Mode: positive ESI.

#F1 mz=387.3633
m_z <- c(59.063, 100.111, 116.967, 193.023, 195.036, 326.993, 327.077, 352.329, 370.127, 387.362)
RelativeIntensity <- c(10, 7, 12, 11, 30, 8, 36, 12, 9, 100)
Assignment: Best ion formula, uncertain: C27H47O+. This scan alone may not settle the call. Retention 262 s.

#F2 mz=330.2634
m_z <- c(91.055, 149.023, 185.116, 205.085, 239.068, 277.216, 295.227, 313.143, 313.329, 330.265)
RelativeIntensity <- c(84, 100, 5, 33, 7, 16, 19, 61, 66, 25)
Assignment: The ion is C18H36NO4+. Retention 268 s.

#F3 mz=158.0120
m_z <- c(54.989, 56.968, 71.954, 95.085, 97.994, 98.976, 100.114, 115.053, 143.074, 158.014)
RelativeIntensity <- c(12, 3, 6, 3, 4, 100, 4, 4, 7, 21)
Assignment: Reads as inorganic or metal-containing ion. Confidence 0.80. Retention 271 s.

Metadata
Organism or sample type: Homo sapiens
Sample metadata: method: positive mode QTOF; material: cultured liver cells; strain: Huh-7
Title: Metabolomics Workbench ST000665 - GNPS - Nonalcoholic fatty liver disease (NAFLD) Studies
Keywords: Metabolomics Workbench, ST000665, MS analysis
